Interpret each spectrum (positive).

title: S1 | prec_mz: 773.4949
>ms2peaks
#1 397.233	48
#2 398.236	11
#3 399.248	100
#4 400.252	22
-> Best ion formula, uncertain: C46H70NaO8+. This ion alone may not settle the call. Confidence 0.69. Eluted at 7.9 min.
Peaks: 399.248 C23H36NaO4+; 397.233 C23H34NaO4+

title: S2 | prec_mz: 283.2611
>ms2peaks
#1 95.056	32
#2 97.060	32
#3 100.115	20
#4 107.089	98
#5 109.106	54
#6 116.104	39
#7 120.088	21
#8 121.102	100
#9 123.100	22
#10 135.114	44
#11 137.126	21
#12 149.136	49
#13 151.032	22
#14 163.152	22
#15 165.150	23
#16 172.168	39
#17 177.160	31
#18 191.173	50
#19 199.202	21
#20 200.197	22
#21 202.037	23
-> The ion is C18H35O2+. A better scan would help confirm this. Much of the strong signal is not assigned to this ion. Eluted at 7.6 min.

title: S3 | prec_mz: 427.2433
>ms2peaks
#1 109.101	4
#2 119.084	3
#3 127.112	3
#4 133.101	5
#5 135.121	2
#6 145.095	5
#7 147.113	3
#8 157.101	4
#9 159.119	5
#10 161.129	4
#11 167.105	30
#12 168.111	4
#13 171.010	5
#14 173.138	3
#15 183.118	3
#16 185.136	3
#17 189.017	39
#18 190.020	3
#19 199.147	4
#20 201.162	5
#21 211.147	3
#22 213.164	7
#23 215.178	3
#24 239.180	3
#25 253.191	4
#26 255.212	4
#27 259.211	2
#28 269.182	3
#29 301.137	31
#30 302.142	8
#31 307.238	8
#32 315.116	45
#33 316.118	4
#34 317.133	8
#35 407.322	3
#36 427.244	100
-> Ion C24H36NaO5+, likely [M+Na]+ of C24H36O5; structure open. Confidence 0.90. Eluted at 7.1 min.
Possible structures for C24H36O5 [M+Na]+ (probability): CCCCC(CC)COC(=O)c1ccccc1C(=O)OCC(CC)CCC(C)=O (in silico), p=0.08; 2-O-octanoyl 1-O-octyl benzene-1,2-dicarboxylate, CCCCCCCCOC(=O)c1ccccc1C(=O)OC(=O)CCCCCCC, p=0.05; other, p=0.87
Peaks: 427.244 C24H36NaO5+ precursor; 317.133 C16H22NaO5+; 255.212 C19H27+; 239.180 C18H23+; 213.164 C16H21+; 199.147 C15H19+; 157.101 C12H13+; 133.101 C10H13+; 127.112 C8H15O+; 109.101 C8H13+

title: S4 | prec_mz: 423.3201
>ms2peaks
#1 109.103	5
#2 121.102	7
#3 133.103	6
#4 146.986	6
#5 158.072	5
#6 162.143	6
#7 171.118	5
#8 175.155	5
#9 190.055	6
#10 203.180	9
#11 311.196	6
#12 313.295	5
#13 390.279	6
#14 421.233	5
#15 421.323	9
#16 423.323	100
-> Best ion formula, uncertain: C27H44NaO2+. This ion alone may not settle the call. Eluted at 8.3 min.

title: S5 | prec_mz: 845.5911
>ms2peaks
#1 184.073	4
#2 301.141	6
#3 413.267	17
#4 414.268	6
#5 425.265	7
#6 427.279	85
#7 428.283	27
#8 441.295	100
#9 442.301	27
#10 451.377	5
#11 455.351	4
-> Best ion formula, uncertain: C46H85O13+. This ion alone may not settle the call. Much of the strong signal is not assigned to this ion. Eluted at 8.3 min.

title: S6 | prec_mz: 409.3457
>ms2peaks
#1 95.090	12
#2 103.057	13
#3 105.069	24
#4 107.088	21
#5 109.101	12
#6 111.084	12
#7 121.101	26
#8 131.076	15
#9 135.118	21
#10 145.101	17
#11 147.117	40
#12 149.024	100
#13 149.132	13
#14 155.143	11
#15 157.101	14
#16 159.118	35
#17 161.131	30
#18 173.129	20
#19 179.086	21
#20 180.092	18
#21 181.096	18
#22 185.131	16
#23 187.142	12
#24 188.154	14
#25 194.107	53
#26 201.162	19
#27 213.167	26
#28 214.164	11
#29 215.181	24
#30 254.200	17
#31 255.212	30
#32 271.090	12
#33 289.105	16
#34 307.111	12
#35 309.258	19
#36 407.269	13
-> The ion is C29H45O+. A better scan would help confirm this. Confidence 0.92. Eluted at 7.3 min.
Peaks: 309.258 C23H33+; 255.212 C19H27+; 215.181 C16H23+; 201.162 C15H21+; 185.131 C14H17+; 179.086 C14H11+; 161.131 C12H17+; 159.118 C12H15+; 157.101 C12H13+; 155.143 C10H19O+; 149.132 C11H17+; 147.117 C11H15+; 145.101 C11H13+; 135.118 C10H15+; 121.101 C9H13+; 109.101 C8H13+; 105.069 C8H9+

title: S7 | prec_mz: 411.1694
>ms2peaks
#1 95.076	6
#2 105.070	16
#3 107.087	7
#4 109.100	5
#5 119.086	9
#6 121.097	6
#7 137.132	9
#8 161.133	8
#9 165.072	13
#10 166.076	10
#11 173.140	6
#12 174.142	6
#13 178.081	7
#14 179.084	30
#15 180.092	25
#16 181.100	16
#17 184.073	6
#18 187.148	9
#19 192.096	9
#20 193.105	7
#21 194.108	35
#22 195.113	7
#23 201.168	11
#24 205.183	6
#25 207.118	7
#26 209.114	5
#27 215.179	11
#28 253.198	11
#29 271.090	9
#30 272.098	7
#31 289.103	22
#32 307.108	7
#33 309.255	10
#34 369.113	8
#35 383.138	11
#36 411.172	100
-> Best ion formula, uncertain: C24H28O4P+. Confidence 0.55. Eluted at 7.4 min.
Possible structures for C24H27O4P [M+H]+ (probability): Trixylyl phosphate, Cc1cc(C)cc(OP(=O)(Oc2ccc(C)cc2C)Oc2cccc(C)c2C)c1, p=0.22; tris(3,5-dimethylphenyl) phosphate, Cc1cc(C)cc(OP(=O)(Oc2cc(C)cc(C)c2)Oc2cc(C)cc(C)c2)c1, p=0.04; tris(2,3-dimethylphenyl) phosphate, Cc1cccc(OP(=O)(Oc2cccc(C)c2C)Oc2cccc(C)c2C)c1C, p=0.04; tris(2,4-dimethylphenyl) phosphate, Cc1ccc(OP(=O)(Oc2ccc(C)cc2C)Oc2ccc(C)cc2C)c(C)c1, p=0.04; other, p=0.66
Peaks: 411.172 C24H28O4P+ precursor; 383.138 C22H24O4P+ (C2H4 lost); 307.108 C16H20O4P+; 289.103 C23H13+; 215.179 C16H23+; 207.118 C16H15+; 187.148 C14H19+; 161.133 C12H17+; 137.132 C10H17+; 119.086 C9H11+; 109.100 C8H13+; 107.087 C8H11+; 105.070 C8H9+

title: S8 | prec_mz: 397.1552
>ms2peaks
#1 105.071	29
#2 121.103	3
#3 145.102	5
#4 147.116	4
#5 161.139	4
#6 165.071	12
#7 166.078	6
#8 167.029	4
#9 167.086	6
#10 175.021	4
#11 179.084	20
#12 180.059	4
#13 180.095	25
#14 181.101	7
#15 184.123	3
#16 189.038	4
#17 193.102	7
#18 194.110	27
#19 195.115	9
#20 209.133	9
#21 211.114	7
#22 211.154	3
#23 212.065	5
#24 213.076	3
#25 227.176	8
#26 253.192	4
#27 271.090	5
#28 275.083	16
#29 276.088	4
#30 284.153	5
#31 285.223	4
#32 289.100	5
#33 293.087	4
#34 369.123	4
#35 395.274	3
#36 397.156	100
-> Ion C23H26O4P+, likely [M+H]+ of C23H25O4P; structure open. Confidence 0.89. Eluted at 7.2 min.
Peaks: 397.156 C23H26O4P+ precursor; 369.123 C21H22O4P+ (C2H4 lost); 209.133 C16H17+; 193.102 C15H13+; 167.086 C13H11+; 147.116 C11H15+; 145.102 C11H13+; 105.071 C8H9+

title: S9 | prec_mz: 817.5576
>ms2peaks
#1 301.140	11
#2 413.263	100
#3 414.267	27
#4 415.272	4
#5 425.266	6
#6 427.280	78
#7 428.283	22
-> Best ion formula, uncertain: C47H79NO8P+. The selected precursor is its M+1 isotope peak. Confidence 0.61. Eluted at 8.2 min.

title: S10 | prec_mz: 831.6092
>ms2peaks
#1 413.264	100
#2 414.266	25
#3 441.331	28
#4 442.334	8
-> Best ion formula, uncertain: C47H89KN2O5P+. This ion alone may not settle the call. Eluted at 8.1 min.

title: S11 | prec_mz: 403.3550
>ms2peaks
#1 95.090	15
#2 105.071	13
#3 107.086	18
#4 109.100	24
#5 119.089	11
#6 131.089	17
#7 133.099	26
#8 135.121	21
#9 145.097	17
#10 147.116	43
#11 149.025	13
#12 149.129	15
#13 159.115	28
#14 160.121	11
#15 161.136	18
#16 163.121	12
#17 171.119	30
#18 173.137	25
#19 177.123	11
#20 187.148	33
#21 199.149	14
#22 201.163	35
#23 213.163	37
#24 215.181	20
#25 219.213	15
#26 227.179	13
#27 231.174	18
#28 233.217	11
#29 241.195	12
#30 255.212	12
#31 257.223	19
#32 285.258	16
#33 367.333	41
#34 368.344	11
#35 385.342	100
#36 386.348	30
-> Ion C27H47O2+, likely [M+H]+ of C27H46O2; structure open. Eluted at 7.3 min.

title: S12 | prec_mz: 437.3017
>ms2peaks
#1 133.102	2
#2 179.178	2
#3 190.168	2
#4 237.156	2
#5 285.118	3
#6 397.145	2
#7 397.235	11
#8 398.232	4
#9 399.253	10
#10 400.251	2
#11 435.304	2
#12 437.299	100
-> The ion is C27H42NaO3+. This ion alone may not settle the call. Eluted at 7.9 min.

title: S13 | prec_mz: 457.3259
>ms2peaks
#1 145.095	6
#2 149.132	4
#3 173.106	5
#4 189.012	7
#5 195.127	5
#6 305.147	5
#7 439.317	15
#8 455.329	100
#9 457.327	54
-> Best ion formula, uncertain: C27H46NaO4+. This ion alone may not settle the call. Much of the strong signal is not assigned to this ion. Eluted at 7.5 min.

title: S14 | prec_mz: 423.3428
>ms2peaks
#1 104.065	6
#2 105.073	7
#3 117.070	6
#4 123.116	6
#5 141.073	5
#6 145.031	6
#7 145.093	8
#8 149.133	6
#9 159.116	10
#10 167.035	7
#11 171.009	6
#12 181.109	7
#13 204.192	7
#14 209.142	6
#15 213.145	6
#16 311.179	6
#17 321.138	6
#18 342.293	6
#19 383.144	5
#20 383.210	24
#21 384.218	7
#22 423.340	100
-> Low-mass fragments fit 149.133 C11H17+, 117.070 C9H9+. Eluted at 7.6 min.

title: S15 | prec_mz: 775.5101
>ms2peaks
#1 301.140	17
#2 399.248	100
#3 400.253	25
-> Best ion formula, uncertain: C46H72NaO8+. Confidence 0.74. Eluted at 8.0 min.
Peaks: 399.248 C23H36NaO4+

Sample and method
Source given for the study: animalia
Instrument: maXis
Preparation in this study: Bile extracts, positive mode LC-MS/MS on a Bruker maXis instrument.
Material: bile
Method: positive mode LC-MS/MS, maXis
Project: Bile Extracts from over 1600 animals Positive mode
Tags: Bile Acids, Animals, Bile Salts
MassIVE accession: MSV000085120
